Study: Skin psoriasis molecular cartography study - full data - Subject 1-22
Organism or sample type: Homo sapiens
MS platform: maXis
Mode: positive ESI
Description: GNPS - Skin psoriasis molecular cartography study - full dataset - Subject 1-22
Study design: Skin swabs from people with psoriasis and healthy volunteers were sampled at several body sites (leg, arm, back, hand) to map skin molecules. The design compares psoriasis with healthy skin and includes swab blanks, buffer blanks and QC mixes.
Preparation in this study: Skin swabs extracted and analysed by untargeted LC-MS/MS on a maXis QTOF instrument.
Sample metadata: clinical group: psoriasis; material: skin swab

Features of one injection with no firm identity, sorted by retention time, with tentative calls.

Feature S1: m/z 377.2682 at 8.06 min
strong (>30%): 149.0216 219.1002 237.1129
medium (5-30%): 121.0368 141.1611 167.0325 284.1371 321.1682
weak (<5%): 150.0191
Ion formula probably C23H37O4+. This scan alone may not settle the call. Much of the strong signal is not assigned to this ion.

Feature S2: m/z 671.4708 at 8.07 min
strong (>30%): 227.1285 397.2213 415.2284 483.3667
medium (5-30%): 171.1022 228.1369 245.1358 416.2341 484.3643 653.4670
Ion formula probably C37H67O10+.
Peak assignments: 483.3667 C28H51O6+ (loss of C9H16O4); 397.2213 C21H33O7+; 227.1285 C12H19O4+; 171.1022 C9H15O3+

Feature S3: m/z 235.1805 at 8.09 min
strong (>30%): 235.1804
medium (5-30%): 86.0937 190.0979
Ion formula probably C14H23N2O+. This scan alone may not settle the call.

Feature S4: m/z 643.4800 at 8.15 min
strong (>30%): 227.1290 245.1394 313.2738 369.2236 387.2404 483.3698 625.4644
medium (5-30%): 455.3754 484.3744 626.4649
The ion is C36H67O9+.
Peak assignments: 625.4644 C36H65O8+ (loss of H2O); 483.3698 C28H51O6+ (loss of C8H16O3); 455.3754 C27H51O5+ (loss of C9H16O4); 313.2738 C19H37O3+; 245.1394 C12H21O5+; 227.1290 C12H19O4+

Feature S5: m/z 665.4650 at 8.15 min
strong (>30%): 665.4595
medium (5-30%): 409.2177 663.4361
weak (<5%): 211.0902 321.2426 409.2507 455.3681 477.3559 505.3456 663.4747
The ion is C36H66NaO9+. Another ion of the same compound would help confirm this.
Peak assignments: 665.4595 C36H66NaO9+ (precursor); 505.3456 C28H50NaO6+ (loss of C8H16O3); 455.3681 C25H52NaO5+; 409.2177 C20H34NaO7+; 321.2426 C20H33O3+

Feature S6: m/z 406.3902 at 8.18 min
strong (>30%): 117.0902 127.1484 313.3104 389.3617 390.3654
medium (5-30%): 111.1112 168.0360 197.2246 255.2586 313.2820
The ion is C23H52NO4+. This scan alone may not settle the call.

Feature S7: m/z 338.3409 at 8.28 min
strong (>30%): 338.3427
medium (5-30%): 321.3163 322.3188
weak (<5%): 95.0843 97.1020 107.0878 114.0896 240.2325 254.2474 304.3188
Probably FA 22:1 amide, C22H43NO, as [M+H]+.
Peak assignments: 338.3427 C22H44NO+ (precursor); 321.3163 C22H41O+ (loss of NH3); 254.2474 C16H32NO+ (loss of C6H12); 240.2325 C15H30NO+ (loss of C7H14); 97.1020 C7H13+; 95.0843 C7H11+

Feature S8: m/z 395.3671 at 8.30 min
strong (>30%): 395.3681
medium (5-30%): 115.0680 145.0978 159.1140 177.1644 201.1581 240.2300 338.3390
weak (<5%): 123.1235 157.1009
Ion formula probably C29H47+. This scan alone may not settle the call.

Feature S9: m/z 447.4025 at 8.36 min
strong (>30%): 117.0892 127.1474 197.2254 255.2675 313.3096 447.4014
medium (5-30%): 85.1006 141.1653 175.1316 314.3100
Ion C26H55O5+, likely [M+H]+ of C26H54O5; structure open.
Structure candidates for C26H54O5 [M+H]+, most likely first: 15% CCCCCCCCCCCCCCOCC(C)OCC(C)OCC(C)OCC(C)O (in silico); 6% CCCCCCCCCCC(CCC)OC(C)COC(C)COC(C)COC(C)CO; 79% other
Peak assignments: 447.4014 C26H55O5+ (precursor); 313.3096 C20H41O2+ (loss of C6H14O3); 255.2675 C17H35O+ (loss of C9H20O4); 197.2254 C14H29+; 175.1316 C9H19O3+; 127.1474 C9H19+; 85.1006 C6H13+

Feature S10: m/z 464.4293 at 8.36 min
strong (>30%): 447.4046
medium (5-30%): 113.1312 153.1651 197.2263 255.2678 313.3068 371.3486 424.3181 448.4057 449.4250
Ion C26H58NO5+, likely [M+NH4]+ of C26H54O5; structure open.
Structure candidates for C26H54O5 [M+NH4]+, most likely first: 19% CCCCCCCCCCCCCCOCC(C)OCC(C)OCC(C)OCC(C)O (in silico); 81% other
Peak assignments: 447.4046 C26H55O5+ (loss of NH3); 255.2678 C17H35O+; 197.2263 C14H29+; 113.1312 C8H17+

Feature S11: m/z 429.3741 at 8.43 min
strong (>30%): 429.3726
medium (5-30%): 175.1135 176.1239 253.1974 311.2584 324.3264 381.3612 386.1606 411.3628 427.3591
Ion formula probably C29H49O2+.

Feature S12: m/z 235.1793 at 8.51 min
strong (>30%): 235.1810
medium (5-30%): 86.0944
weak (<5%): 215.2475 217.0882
Ion C14H23N2O+, likely [M+H]+ of C14H22N2O; structure open.

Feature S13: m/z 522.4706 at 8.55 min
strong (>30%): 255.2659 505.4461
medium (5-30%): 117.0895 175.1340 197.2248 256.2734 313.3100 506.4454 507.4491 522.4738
Ion formula probably C29H64NO6+. Another ion of the same compound would help confirm this.

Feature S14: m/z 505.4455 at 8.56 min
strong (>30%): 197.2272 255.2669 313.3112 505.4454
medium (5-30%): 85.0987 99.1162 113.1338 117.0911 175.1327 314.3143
Ion formula probably C29H61O6+.
Structure candidates for C29H60O6 [M+H]+, most likely first: 14% CCCCCCCCCCCCCCOCC(C)OCC(C)OCC(C)OCC(C)OCC(C)O (in silico); 86% other
Peak assignments: 505.4454 C29H61O6+ (precursor); 313.3112 C20H41O2+ (loss of C9H20O4); 255.2669 C17H35O+; 197.2272 C14H29+; 175.1327 C9H19O3+; 117.0911 C6H13O2+; 99.1162 C7H15+

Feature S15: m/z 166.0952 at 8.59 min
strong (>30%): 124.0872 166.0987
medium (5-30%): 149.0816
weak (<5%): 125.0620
Ion C8H12N3O+, likely [M+H]+ of C8H11N3O; structure open.
Peak assignments: 166.0987 C8H12N3O+ (precursor); 124.0872 C6H10N3+ (loss of C2H2O)

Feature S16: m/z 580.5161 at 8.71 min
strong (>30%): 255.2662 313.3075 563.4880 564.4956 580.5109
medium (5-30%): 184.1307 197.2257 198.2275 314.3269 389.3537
The ion is C32H70NO7+. This scan alone may not settle the call.

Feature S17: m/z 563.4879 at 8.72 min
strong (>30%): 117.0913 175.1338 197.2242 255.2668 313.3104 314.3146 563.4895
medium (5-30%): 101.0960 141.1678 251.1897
Ion C32H67O7+, likely [M+H]+ of C32H66O7; structure open. This scan alone may not settle the call.
Structure candidates for C32H66O7 [M+H]+, most likely first: 15% CCCCCCCCCCCCCCOCC(C)OCC(C)OCC(C)OCC(C)OCC(C)OCC(C)O (in silico); 85% other
Peak assignments: 563.4895 C32H67O7+ (precursor); 313.3104 C20H41O2+; 255.2668 C17H35O+; 175.1338 C9H19O3+; 117.0913 C6H13O2+; 101.0960 C6H13O+

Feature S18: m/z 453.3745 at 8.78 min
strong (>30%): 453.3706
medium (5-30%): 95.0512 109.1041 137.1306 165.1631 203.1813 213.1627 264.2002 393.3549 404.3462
The ion is C31H49O2+. This scan alone may not settle the call.

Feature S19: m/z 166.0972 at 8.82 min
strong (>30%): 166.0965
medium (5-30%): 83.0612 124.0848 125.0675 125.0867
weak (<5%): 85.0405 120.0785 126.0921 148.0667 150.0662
Ion formula probably C8H12N3O+. This scan alone may not settle the call.

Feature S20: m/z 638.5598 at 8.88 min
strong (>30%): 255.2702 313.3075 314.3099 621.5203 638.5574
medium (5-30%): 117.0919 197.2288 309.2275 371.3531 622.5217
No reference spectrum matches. No formula scored well. By mass alone: 117.0919 C6H13O2+.

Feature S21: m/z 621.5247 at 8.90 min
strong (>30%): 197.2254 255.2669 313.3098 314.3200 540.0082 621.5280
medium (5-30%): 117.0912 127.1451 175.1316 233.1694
Ion formula probably C35H73O8+. This scan alone may not settle the call.

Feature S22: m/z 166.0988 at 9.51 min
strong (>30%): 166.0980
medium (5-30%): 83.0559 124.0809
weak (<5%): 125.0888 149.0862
Ion formula probably C8H12N3O+. This scan alone may not settle the call.

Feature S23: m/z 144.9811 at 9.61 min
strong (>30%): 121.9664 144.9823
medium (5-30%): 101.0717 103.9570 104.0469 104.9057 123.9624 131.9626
Likely inorganic or metal-containing ion.

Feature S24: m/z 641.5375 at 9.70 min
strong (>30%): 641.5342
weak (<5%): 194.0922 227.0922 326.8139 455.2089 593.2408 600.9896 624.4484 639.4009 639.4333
Ion formula probably C38H73O7+. This scan alone may not settle the call.

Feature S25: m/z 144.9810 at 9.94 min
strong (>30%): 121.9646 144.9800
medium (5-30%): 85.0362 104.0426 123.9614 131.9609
Ion formula probably C2H7ClO3P+. Much of the strong signal is not assigned to this ion.

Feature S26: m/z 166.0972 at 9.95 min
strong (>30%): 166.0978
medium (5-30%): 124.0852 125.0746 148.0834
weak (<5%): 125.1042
Ion formula probably C8H12N3O+. This scan alone may not settle the call.
